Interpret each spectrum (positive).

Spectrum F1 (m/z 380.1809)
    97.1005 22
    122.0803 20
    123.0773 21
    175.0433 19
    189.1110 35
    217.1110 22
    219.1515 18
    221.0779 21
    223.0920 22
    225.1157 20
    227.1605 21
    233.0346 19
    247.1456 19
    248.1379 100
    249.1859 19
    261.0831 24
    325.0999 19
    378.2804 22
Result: Losses from the precursor: C5H8O4 to 248.1379. By mass alone: 97.1005 C7H13+. Observed at 3.2 min.

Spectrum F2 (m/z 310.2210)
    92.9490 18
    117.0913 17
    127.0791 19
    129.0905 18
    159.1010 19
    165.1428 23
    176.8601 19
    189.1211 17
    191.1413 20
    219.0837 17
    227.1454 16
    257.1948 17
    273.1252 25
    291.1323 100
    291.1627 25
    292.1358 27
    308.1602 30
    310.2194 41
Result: By mass alone: 117.0913 C6H13O2+. Observed at 3.3 min.

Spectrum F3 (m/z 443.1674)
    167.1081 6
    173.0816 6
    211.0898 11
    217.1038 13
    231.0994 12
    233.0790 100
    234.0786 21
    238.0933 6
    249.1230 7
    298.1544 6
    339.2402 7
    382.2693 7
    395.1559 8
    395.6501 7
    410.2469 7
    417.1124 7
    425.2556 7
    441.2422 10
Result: Tentative composition C22H28NaO8+. Estimated probability 0.81. Observed at 3.3 min.
Fragment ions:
173.0816 C8H13O4+
217.1038 C8H18NaO5+
231.0994 C12H16NaO3+
233.0790 C11H14NaO4+

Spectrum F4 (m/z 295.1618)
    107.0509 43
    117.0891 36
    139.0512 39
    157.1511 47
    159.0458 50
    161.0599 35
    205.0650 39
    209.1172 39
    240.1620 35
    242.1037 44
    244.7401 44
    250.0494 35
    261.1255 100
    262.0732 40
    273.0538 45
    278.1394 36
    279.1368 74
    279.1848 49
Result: No annotation. Observed at 2.9 min.

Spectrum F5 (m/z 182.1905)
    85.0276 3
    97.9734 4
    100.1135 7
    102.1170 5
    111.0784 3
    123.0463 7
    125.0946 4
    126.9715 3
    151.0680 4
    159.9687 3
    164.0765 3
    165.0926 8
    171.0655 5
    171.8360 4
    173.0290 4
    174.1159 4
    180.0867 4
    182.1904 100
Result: Tentative composition C12H24N+. Observed at 2.9 min.

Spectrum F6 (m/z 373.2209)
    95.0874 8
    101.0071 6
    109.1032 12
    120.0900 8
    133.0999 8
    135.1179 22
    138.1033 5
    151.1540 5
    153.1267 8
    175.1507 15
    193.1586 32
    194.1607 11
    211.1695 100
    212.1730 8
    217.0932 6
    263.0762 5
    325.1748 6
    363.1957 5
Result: Composition C19H33O7+; not identified further. This scan alone may not settle the call. Estimated probability 0.95. Observed at 3.2 min.
Fragment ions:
153.1267 C10H17O+
193.1586 C13H21O+
211.1695 C13H23O2+

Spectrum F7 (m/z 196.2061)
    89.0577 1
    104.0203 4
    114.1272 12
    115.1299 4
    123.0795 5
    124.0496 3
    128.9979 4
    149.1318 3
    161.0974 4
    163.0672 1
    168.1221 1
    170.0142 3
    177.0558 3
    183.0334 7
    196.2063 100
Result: Likely N,N-Dicyclohexylmethylamine, CN(C1CCCCC1)C1CCCCC1 (C13H25N, [M+H]+). Observed at 3.0 min.

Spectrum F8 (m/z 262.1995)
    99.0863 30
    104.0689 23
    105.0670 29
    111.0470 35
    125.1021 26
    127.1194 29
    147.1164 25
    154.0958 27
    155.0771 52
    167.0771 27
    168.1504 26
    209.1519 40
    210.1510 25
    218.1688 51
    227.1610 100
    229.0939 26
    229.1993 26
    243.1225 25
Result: Losses from the precursor: H2O + NH3 to 227.1610. Observed at 2.9 min.

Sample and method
Organism or sample type: Homo sapiens
Instrument: maXis
Extract: ethanol-water (1:1)
Method: C18 reverse phase, ESI positive, maXis
Material: skin swab
Clinical group: psoriasis
Data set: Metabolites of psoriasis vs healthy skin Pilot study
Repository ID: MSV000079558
